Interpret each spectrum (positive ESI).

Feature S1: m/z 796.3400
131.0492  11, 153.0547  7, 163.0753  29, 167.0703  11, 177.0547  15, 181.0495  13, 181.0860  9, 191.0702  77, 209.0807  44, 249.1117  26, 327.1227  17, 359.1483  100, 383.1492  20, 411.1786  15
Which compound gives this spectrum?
Likely formula C38H50O17 ([M+NH4]+, ion C38H54NO17+). A better scan would help confirm this. Eluted at 285 s.
Peak formulas, by exact mass: m/z 411.1786 C24H27O6+; m/z 383.1492 C22H23O6+; m/z 359.1483 C20H23O6+; m/z 327.1227 C19H19O5+; m/z 249.1117 C14H17O4+; m/z 209.0807 C11H13O4+; m/z 191.0702 C11H11O3+; m/z 181.0860 C10H13O3+; m/z 181.0495 C9H9O4+; m/z 177.0547 C10H9O3+; m/z 167.0703 C9H11O3+; m/z 163.0753 C10H11O2+; m/z 153.0547 C8H9O3+; m/z 131.0492 C9H7O+

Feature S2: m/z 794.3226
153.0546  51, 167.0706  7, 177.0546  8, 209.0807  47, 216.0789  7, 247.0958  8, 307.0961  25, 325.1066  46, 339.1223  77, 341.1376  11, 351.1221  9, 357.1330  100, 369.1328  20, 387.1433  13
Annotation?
Tentatively COc1cc(C(O)C(CO)Oc2c(OC)cc(C3OC(c4cc(OC)c(O)c(OC)c4)C4COCC34)cc2OC)ccc1OC1OC(CO)C(O)C(O)C1O or a related isomer (C38H48O17, [M+NH4]+). Class: Lignan glycosides. Eluted at 286 s.
Peak formulas, by exact mass: m/z 387.1433 C21H23O7+; m/z 369.1328 C21H21O6+; m/z 357.1330 C20H21O6+; m/z 351.1221 C21H19O5+; m/z 341.1376 C20H21O5+; m/z 339.1223 C20H19O5+; m/z 325.1066 C19H17O5+; m/z 307.0961 C19H15O4+; m/z 247.0958 C14H15O4+; m/z 209.0807 C11H13O4+; m/z 177.0546 C10H9O3+; m/z 167.0706 C9H11O3+; m/z 153.0546 C8H9O3+

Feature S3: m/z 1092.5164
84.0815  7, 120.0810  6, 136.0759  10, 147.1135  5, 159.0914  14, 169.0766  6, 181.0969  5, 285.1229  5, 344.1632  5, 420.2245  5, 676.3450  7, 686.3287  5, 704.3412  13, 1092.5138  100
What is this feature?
Fragments with one fitting formula: 159.0914 C10H11N2+, 136.0759 C8H10NO+, 120.0810 C8H10N+, 84.0815 C5H10N+. Eluted at 289 s.

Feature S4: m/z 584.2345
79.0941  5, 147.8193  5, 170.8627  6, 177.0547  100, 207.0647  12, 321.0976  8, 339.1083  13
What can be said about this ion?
Tentative composition C27H38NO13+. Eluted at 290 s.
Peak formulas, by exact mass: m/z 339.1083 C16H19O8+; m/z 321.0976 C16H17O7+; m/z 207.0647 C11H11O4+; m/z 177.0547 C10H9O3+

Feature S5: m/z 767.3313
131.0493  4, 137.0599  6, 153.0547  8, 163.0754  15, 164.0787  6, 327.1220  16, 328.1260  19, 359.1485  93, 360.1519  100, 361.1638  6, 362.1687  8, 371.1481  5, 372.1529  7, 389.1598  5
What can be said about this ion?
Tentative composition C37H52NO16+. What was isolated is the M+1 isotope of that ion. Eluted at 292 s.

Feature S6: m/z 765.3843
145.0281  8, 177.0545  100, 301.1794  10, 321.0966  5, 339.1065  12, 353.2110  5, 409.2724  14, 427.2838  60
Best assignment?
Tentative composition C44H53N4O8+. A better scan would help confirm this. Eluted at 295 s.
Peak formulas, by exact mass: m/z 427.2838 C27H39O4+; m/z 353.2110 C23H29O3+; m/z 321.0966 C16H17O7+; m/z 301.1794 C19H25O3+; m/z 177.0545 C10H9O3+; m/z 145.0281 C9H5O2+

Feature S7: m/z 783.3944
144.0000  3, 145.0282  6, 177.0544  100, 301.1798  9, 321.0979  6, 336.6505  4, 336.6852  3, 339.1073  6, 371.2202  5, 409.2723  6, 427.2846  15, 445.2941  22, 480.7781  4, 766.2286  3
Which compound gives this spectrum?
Tentative composition C43H59O13+. Eluted at 295 s.
Peak formulas, by exact mass: m/z 445.2941 C27H41O5+; m/z 427.2846 C27H39O4+; m/z 409.2723 C27H37O3+; m/z 371.2202 C23H31O4+; m/z 339.1073 C16H19O8+; m/z 321.0979 C16H17O7+; m/z 301.1798 C19H25O3+; m/z 177.0544 C10H9O3+; m/z 145.0282 C9H5O2+

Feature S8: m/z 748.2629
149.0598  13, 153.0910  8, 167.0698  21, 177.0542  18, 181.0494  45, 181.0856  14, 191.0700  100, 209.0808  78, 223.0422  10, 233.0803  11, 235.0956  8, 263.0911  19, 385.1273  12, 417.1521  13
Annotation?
Ranked ion formulas (unconfirmed): C36H46NO14S+ 0.47. Eluted at 297 s.

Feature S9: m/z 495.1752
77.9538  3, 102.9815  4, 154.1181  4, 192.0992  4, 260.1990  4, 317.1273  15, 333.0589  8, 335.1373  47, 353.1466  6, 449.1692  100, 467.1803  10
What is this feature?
Mass differences fit CO to 467.1803, CH2O2 to 449.1692. Eluted at 297 s.

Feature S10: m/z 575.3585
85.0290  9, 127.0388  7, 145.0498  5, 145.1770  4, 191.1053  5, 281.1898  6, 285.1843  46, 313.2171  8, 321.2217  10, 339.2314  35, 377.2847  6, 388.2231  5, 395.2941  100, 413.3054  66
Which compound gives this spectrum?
Tentative composition C33H51O8+. Eluted at 302 s.
Peak formulas, by exact mass: m/z 413.3054 C27H41O3+; m/z 395.2941 C27H39O2+; m/z 377.2847 C27H37O+; m/z 339.2314 C23H31O2+; m/z 321.2217 C23H29O+; m/z 313.2171 C21H29O2+; m/z 285.1843 C19H25O2+; m/z 281.1898 C20H25O+; m/z 145.0498 C6H9O4+; m/z 127.0388 C6H7O3+; m/z 85.0290 C4H5O2+

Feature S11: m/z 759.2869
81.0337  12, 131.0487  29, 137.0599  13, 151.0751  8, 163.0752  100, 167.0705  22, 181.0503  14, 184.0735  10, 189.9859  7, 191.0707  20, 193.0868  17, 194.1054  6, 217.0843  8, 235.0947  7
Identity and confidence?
Tentative composition C38H47O16+. A better scan would help confirm this. Eluted at 305 s.
Peak formulas, by exact mass: m/z 193.0868 C11H13O3+; m/z 191.0707 C11H11O3+; m/z 181.0503 C9H9O4+; m/z 167.0705 C9H11O3+; m/z 163.0752 C10H11O2+; m/z 151.0751 C9H11O2+; m/z 137.0599 C8H9O2+; m/z 131.0487 C9H7O+; m/z 81.0337 C5H5O+

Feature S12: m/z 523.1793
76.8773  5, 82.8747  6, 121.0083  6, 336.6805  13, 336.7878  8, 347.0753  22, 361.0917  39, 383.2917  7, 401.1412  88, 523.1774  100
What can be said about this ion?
Tentative composition C23H32NaO12+. Eluted at 306 s.
Peak formulas, by exact mass: m/z 523.1774 C23H32NaO12+ (precursor); m/z 401.1412 C16H26NaO10+; m/z 347.0753 C15H16NaO8+

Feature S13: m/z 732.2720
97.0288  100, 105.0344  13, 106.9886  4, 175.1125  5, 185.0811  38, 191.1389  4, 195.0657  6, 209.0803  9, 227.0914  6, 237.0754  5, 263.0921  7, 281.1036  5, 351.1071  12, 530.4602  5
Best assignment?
Tentative composition C32H46NO18+. Eluted at 306 s.
Peak formulas, by exact mass: m/z 351.1071 C17H19O8+; m/z 281.1036 C14H17O6+; m/z 263.0921 C14H15O5+; m/z 237.0754 C12H13O5+; m/z 227.0914 C11H15O5+; m/z 209.0803 C11H13O4+; m/z 195.0657 C10H11O4+; m/z 185.0811 C9H13O4+; m/z 175.1125 C12H15O+; m/z 105.0344 C7H5O+; m/z 97.0288 C5H5O2+

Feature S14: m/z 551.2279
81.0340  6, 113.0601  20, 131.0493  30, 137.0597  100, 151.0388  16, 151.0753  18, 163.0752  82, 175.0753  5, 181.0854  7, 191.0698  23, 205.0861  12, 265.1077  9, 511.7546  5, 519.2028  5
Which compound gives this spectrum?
Tentative composition C31H35O9+. Eluted at 309 s.
Peak formulas, by exact mass: m/z 519.2028 C30H31O8+ (loss of CH4O); m/z 265.1077 C14H17O5+; m/z 205.0861 C12H13O3+; m/z 191.0698 C11H11O3+; m/z 181.0854 C10H13O3+; m/z 175.0753 C11H11O2+; m/z 163.0752 C10H11O2+; m/z 151.0753 C9H11O2+; m/z 151.0388 C8H7O3+; m/z 137.0597 C8H9O2+; m/z 131.0493 C9H7O+; m/z 113.0601 C6H9O2+; m/z 81.0340 C5H5O+

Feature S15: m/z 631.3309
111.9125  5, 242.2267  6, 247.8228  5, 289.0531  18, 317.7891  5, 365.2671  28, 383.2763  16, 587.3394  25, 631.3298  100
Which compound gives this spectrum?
Likely formula C29H52O13 ([M+Na]+, ion C29H52NaO13+). A better scan would help confirm this. Eluted at 311 s.
Peak formulas, by exact mass: m/z 631.3298 C29H52NaO13+ (precursor); m/z 587.3394 C28H52NaO11+ (loss of CO2); m/z 383.2763 C20H40NaO5+; m/z 289.0531 C9H14NaO9+

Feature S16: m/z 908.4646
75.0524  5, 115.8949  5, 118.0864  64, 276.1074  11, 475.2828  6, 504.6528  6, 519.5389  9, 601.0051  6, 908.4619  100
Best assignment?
Tentative composition C46H70NO17+. This ion alone may not settle the call. Eluted at 311 s.
Peak formulas, by exact mass: m/z 908.4619 C46H70NO17+ (precursor); m/z 475.2828 C31H39O4+; m/z 276.1074 C11H18NO7+; m/z 118.0864 C5H12NO2+

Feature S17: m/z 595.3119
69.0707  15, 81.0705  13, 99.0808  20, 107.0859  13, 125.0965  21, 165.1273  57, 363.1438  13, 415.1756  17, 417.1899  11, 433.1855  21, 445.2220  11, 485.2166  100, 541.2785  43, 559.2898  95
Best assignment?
Mass differences fit 2 H2O to 559.2898. Fragments with one fitting formula: 125.0965 C8H13O+, 107.0859 C8H11+, 99.0808 C6H11O+, 81.0705 C6H9+, 69.0707 C5H9+. Ranked ion formulas (unconfirmed): C32H43N4O7+ 0.12. Eluted at 313 s.

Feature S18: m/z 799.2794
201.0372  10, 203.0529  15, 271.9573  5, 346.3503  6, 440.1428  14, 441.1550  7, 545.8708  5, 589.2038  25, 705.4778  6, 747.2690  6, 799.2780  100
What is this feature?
Likely formula C38H48O17 ([M+Na]+, ion C38H48NaO17+). A better scan would help confirm this. Eluted at 313 s.
Candidates for C38H48O17 [M+Na]+, with the chance of each: COc1cc(C2Oc3c(OC)cc(C=CCO)cc3C2CO)cc(OC)c1OC(CO)C(O)c1cc(OC)c(OC2OC(CO)C(O)C(O)C2O)c(OC)c1 (in silico) 0.06; COc1cc(C2OCC3C(c4cc(OC)c(OC(CO)C(O)c5cc(OC)c(OC6OC(CO)C(O)C(O)C6O)c(OC)c5)c(OC)c4)OCC23)ccc1O (in silico) 0.05; something else 0.89
Peak formulas, by exact mass: m/z 799.2780 C38H48NaO17+ (precursor); m/z 589.2038 C31H34NaO10+; m/z 441.1550 C24H25O8+; m/z 440.1428 C22H25NaO8+•; m/z 203.0529 C6H12NaO6+; m/z 201.0372 C6H10NaO6+

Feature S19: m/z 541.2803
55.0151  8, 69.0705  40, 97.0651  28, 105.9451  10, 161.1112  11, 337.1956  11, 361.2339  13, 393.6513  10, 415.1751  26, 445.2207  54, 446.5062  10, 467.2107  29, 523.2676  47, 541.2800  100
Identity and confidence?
Tentative composition C32H37N4O4+. A better scan would help confirm this. Eluted at 314 s.

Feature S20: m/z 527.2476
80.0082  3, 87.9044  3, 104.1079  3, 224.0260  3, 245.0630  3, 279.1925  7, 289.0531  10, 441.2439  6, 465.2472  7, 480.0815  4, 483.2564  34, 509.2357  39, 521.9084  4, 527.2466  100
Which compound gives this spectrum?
Likely formula C24H40O11 ([M+Na]+, ion C24H40NaO11+). Eluted at 323 s.
Peak formulas, by exact mass: m/z 527.2466 C24H40NaO11+ (precursor); m/z 509.2357 C24H38NaO10+ (loss of H2O); m/z 483.2564 C23H40NaO9+ (loss of CO2); m/z 465.2472 C23H38NaO8+ (loss of CH2O3); m/z 289.0531 C9H14NaO9+; m/z 279.1925 C15H28NaO3+; m/z 245.0630 C8H14NaO7+

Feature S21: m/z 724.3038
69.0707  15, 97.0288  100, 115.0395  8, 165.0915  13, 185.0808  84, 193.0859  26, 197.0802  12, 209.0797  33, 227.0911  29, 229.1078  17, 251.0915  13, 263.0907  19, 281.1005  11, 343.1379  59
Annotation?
Fragments with one fitting formula: 115.0395 C5H7O3+, 97.0288 C5H5O2+, 69.0707 C5H9+. Eluted at 324 s.

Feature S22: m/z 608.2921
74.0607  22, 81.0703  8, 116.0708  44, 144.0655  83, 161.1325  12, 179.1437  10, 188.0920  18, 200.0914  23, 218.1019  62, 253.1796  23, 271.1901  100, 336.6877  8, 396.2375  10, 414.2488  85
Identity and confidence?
Tentative composition C27H46NO14+. A better scan would help confirm this. Eluted at 327 s.
Peak formulas, by exact mass: m/z 414.2488 C21H36NO7+; m/z 396.2375 C21H34NO6+; m/z 271.1901 C15H27O4+; m/z 253.1796 C15H25O3+; m/z 218.1019 C9H16NO5+; m/z 200.0914 C9H14NO4+; m/z 188.0920 C8H14NO4+; m/z 179.1437 C12H19O+; m/z 161.1325 C12H17+; m/z 81.0703 C6H9+

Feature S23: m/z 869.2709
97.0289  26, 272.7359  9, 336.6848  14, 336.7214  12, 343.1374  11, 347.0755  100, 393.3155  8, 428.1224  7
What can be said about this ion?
Tentative composition C39H49O22+. Eluted at 328 s.
Peak formulas, by exact mass: m/z 393.3155 C28H41O+; m/z 347.0755 C17H15O8+; m/z 343.1374 C16H23O8+; m/z 97.0289 C5H5O2+

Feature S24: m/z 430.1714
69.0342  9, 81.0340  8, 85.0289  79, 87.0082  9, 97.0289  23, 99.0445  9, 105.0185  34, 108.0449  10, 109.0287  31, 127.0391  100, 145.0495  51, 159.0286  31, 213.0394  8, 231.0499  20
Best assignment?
Tentatively C=CCc1ccc(OC2OC(COC(=O)CC(=O)O)C(O)C(O)C2O)c(OC)c1 or a related isomer (C19H24O10, [M+NH4]+). Eluted at 329 s.
Candidates for C19H24O10 [M+NH4]+, with the chance of each: C=CCc1ccc(OC2OC(COC(=O)CC(=O)O)C(O)C(O)C2O)c(OC)c1 0.26; something else 0.74
Peak formulas, by exact mass: m/z 231.0499 C9H11O7+; m/z 213.0394 C9H9O6+; m/z 159.0286 C6H7O5+; m/z 145.0495 C6H9O4+; m/z 127.0391 C6H7O3+; m/z 109.0287 C6H5O2+; m/z 105.0185 C3H5O4+; m/z 99.0445 C5H7O2+; m/z 97.0289 C5H5O2+; m/z 87.0082 C3H3O3+; m/z 85.0289 C4H5O2+; m/z 81.0340 C5H5O+; m/z 69.0342 C4H5O+

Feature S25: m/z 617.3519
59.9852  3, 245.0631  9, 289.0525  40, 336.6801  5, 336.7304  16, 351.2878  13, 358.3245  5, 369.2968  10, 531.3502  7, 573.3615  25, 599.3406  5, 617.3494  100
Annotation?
Likely formula C29H54O12 ([M+Na]+, ion C29H54NaO12+). Eluted at 339 s.
Peak formulas, by exact mass: m/z 617.3494 C29H54NaO12+ (precursor); m/z 599.3406 C29H52NaO11+ (loss of H2O); m/z 573.3615 C28H54NaO10+ (loss of CO2); m/z 531.3502 C26H52NaO9+ (loss of C3H2O3); m/z 369.2968 C20H42NaO4+; m/z 351.2878 C20H40NaO3+; m/z 289.0525 C9H14NaO9+; m/z 245.0631 C8H14NaO7+

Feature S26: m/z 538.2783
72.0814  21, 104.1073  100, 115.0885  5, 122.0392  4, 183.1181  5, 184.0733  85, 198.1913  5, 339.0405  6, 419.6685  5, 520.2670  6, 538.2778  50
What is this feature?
Fragments with one fitting formula: 104.1073 C5H14NO+, 72.0814 C4H10N+. Eluted at 342 s.

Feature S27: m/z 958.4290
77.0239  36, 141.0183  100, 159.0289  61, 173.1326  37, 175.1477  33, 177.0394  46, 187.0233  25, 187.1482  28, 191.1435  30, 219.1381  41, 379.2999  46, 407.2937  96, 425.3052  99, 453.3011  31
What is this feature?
Fragments with one fitting formula: 173.1326 C13H17+, 77.0239 C2H5O3+. Eluted at 344 s.

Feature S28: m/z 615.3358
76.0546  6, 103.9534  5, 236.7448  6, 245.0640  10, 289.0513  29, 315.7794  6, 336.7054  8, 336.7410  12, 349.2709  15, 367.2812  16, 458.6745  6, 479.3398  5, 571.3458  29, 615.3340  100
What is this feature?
Tentative composition C29H52NaO12+. A better scan would help confirm this. Eluted at 348 s.

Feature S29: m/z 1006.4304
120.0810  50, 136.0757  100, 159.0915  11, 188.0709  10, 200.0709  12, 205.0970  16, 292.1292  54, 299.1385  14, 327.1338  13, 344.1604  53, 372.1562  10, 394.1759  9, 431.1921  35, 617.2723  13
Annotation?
Fragments with one fitting formula: 159.0915 C10H11N2+, 120.0810 C8H10N+. Eluted at 365 s.

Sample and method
Species: Atriplex canescens
Instrument: Orbitrap Fusion
Material: leaf
Setting: botanical garden, adult live plants
Title: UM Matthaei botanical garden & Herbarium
Keywords: Plant peptides
